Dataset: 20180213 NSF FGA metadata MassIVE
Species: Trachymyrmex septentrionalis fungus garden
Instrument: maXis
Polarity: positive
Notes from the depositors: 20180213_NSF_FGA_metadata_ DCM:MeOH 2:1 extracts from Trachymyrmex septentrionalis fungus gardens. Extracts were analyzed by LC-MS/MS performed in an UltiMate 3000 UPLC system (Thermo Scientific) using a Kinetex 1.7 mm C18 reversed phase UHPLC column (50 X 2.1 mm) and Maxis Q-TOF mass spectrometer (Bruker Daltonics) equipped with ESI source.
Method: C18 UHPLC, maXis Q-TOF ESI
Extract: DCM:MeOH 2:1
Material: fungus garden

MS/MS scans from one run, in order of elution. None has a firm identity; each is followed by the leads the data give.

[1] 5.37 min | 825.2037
(147.0430 10000) = C9H7O2+
(148.0600 1899)
(162.9209 1202)
(205.1315 1083)
(287.0534 1454) = C15H11O6+
(288.9194 1276)
(317.3000 1276)
(324.0234 1276)
(444.9207 1572)
(568.8806 950)
(602.7661 1528)
(719.9532 950)
(747.9826 1127)
(763.6317 1216)
ID: Best ion formula, uncertain: C43H37O17+.
Chance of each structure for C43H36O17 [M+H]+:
  CC(=O)OC1C(COC(=O)C=Cc2ccc(O)cc2)OC(Oc2c(-c3ccc(O)cc3)oc3cc(O)cc(O)c3c2=O)C(OC(=O)C=Cc2ccc(O)cc2)C1OC(C)=O 0.38
  CC(=O)OCC1OC(Oc2c(-c3ccc(O)cc3)oc3cc(O)cc(O)c3c2=O)C(OC(=O)C=Cc2ccc(O)cc2)C(OC(C)=O)C1OC(=O)C=Cc1ccc(O)cc1 0.06
  CC(=O)OC1C(Oc2c(-c3ccc(O)cc3)oc3cc(O)cc(O)c3c2=O)OC(COC(=O)C=Cc2ccc(O)cc2)C(OC(=O)C=Cc2ccc(O)cc2)C1OC(C)=O 0.04
  something else 0.52

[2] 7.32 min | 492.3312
(138.9963 1120)
(139.0750 2593) = C8H11O2+
(164.1113 1504)
(168.0696 1407)
(171.0364 1088)
(173.1325 10000) = C13H17+
(174.1369 1552)
(185.0759 1152)
(241.1379 1120)
(255.2137 1792)
(273.0968 1263)
(343.6583 1488)
(364.1724 1184) = C19H26NO6+ loss of C9H20
(385.8257 1281)
ID: Best ion formula, uncertain: C28H46NO6+.

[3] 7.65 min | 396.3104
(136.1124 10000) = C9H14N+
(150.0905 3347) = C9H12NO+
(153.0518 1306)
(155.1093 2854)
(156.1095 1126)
(164.1031 5645)
(164.1253 1727)
(183.1187 2388)
(192.0992 1816)
(193.1083 1156)
(193.1941 1396) = C14H25+
(210.0919 1306)
(231.0292 1577)
(367.2994 1036)
ID: Best ion formula, uncertain: C23H42NO4+.

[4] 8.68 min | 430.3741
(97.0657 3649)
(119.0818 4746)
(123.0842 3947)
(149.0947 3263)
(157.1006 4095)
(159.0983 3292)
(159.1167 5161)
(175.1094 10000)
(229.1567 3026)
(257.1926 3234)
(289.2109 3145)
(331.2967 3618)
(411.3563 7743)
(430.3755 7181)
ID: Best ion formula, uncertain: C29H49O2+. The selected precursor is its M+1 isotope peak.

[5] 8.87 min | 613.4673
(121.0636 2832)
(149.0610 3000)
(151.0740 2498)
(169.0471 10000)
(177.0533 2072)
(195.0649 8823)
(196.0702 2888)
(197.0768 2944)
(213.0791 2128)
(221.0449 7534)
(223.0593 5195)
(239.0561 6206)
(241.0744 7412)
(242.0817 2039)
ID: Best ion formula, uncertain: C35H65O8+.

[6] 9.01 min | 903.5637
(308.1485 2399) = C16H22NO5+
(372.2224 1792)
(498.2932 2129)
(503.2491 1847)
(521.2593 3894) = C30H37N2O6+
(538.2620 2898)
(603.5297 2075)
(607.2503 5483) = C35H35N4O6+
(625.2679 10000) = C35H37N4O7+
(626.2693 5620)
(815.5667 1658)
(885.5344 2520)
(886.5558 1819)
(903.5508 6821) = C55H75N4O7+ (precursor)
ID: Best ion formula, uncertain: C55H75N4O7+. This spectrum alone may not be enough to confirm it.
Chance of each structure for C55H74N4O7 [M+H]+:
  C=Cc1c(C)c2cc3nc(c4c5nc(cc6[nH]c(cc1[nH]2)c(C)c6CC)C(C)=C5C(=O)OC4(O)C(=O)OC)C(CCC(=O)OCC=C(C)CCCC(C)CCCC(C)CCCC(C)C)C3C 0.10
  something else 0.90

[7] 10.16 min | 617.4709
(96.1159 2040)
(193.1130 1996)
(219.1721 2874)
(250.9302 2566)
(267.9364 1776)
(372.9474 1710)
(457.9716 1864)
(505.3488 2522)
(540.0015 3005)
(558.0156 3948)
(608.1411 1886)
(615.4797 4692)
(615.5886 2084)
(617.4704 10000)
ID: No confident formula. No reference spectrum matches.

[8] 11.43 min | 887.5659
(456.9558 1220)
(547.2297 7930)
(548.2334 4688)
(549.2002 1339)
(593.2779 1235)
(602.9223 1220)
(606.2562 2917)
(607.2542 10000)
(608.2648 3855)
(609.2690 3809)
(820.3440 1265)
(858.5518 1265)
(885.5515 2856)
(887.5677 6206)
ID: Best ion formula, uncertain: C55H73N4O6+. The selected precursor is its M+2 isotope peak.

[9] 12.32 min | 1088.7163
(216.9251 1716)
(226.9562 1353)
(282.2798 2410) = C18H36NO+
(286.9992 1403)
(288.9591 1370) = C5H6O12P+
(402.8230 1337)
(413.1879 1287)
(483.3000 1155)
(536.4806 2195)
(666.6423 10000)
(667.6328 6206)
(746.6931 1584)
(800.4967 1584)
(917.4427 1650)
ID: Best ion formula, uncertain: C54H107NO18P+.
Chance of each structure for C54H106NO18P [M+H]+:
  MIPC t18:0/24:0, CCCCCCCCCCCCCCCCCCCCCCC(O)C(=O)NC(COP(=O)(O)OC1C(O)C(O)C(O)C(O)C1OC1OC(CO)C(O)C(O)C1O)C(O)C(O)CCCCCCCCCCCCCC 0.20
  MIPC t20:0/22:0, CCCCCCCCCCCCCCCCCCCCC(O)C(=O)NC(COP(=O)(O)OC1C(O)C(O)C(O)C(O)C1OC1OC(CO)C(O)C(O)C1O)C(O)C(O)CCCCCCCCCCCCCCCC 0.05
  something else 0.75
